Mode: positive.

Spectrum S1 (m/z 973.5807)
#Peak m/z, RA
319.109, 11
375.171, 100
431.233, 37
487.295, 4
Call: Ion formula probably C58H87O8P2+. Estimated probability 0.83. RT = 10.2 min.
Peak assignments: 319.109 C17H20O4P+
Candidates for C29H43O4P [2M+H]+, with the chance of each: CC(C)(C)c1cc2c(c(C(C)(C)C)c1)OP(=O)(O)Oc1c(cc(C(C)(C)C)cc1C(C)(C)C)C2: 0.30; not listed: 0.70

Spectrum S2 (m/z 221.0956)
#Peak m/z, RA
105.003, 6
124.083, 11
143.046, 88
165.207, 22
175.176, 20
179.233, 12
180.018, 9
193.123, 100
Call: The ion is C16H13O+. This scan alone may not settle the call. Much of the strong signal is not assigned to this ion. RT = 12.0 min

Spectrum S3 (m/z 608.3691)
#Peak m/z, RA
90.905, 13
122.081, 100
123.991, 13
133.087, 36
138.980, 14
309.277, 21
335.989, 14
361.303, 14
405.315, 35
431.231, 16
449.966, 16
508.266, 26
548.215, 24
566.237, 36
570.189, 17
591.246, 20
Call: By mass alone: 133.087 C6H13O3+, 122.081 C4H12NO3+. Possible markers: 133.087 (polyethylene glycol unit). Formula: undetermined. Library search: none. RT = 11.9 min

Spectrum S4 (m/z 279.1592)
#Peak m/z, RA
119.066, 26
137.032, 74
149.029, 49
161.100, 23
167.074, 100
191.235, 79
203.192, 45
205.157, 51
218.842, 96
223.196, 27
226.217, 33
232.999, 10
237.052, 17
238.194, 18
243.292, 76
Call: The ion is C16H23O4+. This scan alone may not settle the call. RT = 11.2 min

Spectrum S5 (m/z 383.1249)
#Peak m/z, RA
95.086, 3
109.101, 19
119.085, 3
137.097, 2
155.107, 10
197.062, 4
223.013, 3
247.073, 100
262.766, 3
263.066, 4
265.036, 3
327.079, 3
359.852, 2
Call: C23H20NaO4+; most likely C23H20O4 as [M+Na]+. No structure assigned. Estimated probability 0.72. RT = 9.2 min.
Peak assignments: 109.101 C8H13+; 247.073 C15H12NaO2+; 263.066 C15H12NaO3+

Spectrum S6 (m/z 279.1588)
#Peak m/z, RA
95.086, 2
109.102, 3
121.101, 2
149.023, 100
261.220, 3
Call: [M+H]+ of C16H22O4; a weak lead is Dibutyl phthalate, CCCCOC(=O)c1ccccc1C(=O)OCCCC or something close to it. Likely class: Benzene and substituted derivatives. Estimated probability 0.51. RT = 12.1 min.
Peak assignments: 149.023 C8H5O3+
Candidates for C16H22O4 [M+H]+, with the chance of each: Dibutyl phthalate, CCCCOC(=O)c1ccccc1C(=O)OCCCC: 0.51; Diisobutyl phthalate, CC(C)COC(=O)c1ccccc1C(=O)OCC(C)C: 0.07; MEHP, CCCCC(CC)COC(=O)c1ccccc1C(=O)O: 0.05; not listed: 0.37

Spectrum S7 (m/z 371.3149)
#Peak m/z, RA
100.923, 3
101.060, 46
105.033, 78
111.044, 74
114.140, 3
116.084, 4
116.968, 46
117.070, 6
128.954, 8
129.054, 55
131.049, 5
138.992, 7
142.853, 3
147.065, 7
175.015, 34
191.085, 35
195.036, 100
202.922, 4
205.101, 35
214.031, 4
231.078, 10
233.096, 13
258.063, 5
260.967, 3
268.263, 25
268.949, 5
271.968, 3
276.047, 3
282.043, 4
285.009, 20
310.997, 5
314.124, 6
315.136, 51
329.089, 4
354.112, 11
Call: C22H43O4+; most likely C22H42O4 as [M+H]+. No structure assigned. RT = 9.2 min

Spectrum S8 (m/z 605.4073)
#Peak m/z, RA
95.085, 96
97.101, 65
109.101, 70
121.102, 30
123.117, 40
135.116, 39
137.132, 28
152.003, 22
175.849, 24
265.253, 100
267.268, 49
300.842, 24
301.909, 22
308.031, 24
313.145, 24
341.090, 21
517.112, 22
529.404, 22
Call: By mass alone: 137.132 C10H17+, 135.116 C10H15+, 123.117 C9H15+, 121.102 C9H13+, 109.101 C8H13+, 97.101 C7H13+, 95.085 C7H11+. Ranked ion formulas (unconfirmed): C32H61O8S+ (70% of fragment height). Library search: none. RT = 10.0 min

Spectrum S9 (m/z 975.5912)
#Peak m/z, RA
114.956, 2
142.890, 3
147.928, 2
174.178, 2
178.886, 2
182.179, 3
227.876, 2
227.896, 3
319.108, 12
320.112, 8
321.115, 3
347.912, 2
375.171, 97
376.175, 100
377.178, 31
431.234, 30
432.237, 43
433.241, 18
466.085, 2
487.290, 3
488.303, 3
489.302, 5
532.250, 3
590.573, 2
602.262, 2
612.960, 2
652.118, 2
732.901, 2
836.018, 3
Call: Ion formula probably C58H87O8P2+. The selected precursor is its M+2 isotope peak. Estimated probability 0.73. RT = 11.4 min

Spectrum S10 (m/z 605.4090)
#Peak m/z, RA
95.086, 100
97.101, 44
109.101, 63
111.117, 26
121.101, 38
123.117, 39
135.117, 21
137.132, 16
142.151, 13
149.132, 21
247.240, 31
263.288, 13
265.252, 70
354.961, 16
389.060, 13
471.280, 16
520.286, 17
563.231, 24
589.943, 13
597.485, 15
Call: By mass alone: 149.132 C11H17+, 137.132 C10H17+, 135.117 C10H15+, 123.117 C9H15+, 121.101 C9H13+, 111.117 C8H15+, 109.101 C8H13+, 97.101 C7H13+, 95.086 C7H11+. Formula: undetermined. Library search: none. RT = 11.1 min

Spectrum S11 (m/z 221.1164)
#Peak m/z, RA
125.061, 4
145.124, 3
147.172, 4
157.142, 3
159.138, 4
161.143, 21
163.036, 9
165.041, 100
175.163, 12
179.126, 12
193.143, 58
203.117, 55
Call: The ion is C13H17O3+. This scan alone may not settle the call. Much of the strong signal is not assigned to this ion. RT = 9.8 min

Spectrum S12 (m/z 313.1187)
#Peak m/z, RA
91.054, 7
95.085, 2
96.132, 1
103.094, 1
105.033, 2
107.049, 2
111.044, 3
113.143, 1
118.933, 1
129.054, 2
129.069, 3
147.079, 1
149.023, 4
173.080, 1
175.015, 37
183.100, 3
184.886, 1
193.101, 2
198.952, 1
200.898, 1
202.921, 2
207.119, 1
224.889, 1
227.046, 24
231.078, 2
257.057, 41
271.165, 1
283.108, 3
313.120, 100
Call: Precursor loses C4H8 to 257.057. By mass alone: 129.069 C10H9+, 111.044 C6H7O2+, 91.054 C7H7+. Possible markers: 91.054 (benzyl or tropylium). Ranked ion formulas (unconfirmed): C15H22O5P+ (79% of fragment height). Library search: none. RT = 9.7 min

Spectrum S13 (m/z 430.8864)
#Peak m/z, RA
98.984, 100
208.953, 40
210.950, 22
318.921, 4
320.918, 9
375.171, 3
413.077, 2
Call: Likely inorganic or metal-containing ion. Estimated probability 0.80. RT = 9.8 min

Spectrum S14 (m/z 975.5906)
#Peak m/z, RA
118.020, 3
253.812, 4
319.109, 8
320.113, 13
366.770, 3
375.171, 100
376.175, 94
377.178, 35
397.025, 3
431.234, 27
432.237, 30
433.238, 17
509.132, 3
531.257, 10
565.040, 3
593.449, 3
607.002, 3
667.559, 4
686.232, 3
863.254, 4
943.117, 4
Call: Ion formula probably C58H87O8P2+. The selected precursor is its M+2 isotope peak. Estimated probability 0.73. RT = 10.3 min

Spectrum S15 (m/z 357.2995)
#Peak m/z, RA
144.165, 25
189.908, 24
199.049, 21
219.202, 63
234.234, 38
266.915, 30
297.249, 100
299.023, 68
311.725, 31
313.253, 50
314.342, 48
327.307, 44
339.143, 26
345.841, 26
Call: The ion is C21H41O4+. This scan alone may not settle the call. RT = 12.0 min

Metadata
Sample origin: Homo sapiens
Mass spectrometer: LTQ Orbitrap Velos
Preparation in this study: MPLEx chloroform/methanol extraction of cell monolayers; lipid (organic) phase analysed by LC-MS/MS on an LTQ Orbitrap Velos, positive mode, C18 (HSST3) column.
Sample metadata: material: cultured lung cells, lipid extract; strain: Calu-3; extract: MPLEx chloroform/methanol, organic phase (lipids); time: 36 h; treatment: pandemic H1N1 influenza virus (Cal04); method: lipidomics LC-MS/MS, positive mode, C18 column, LTQ Orbitrap Velos
Study: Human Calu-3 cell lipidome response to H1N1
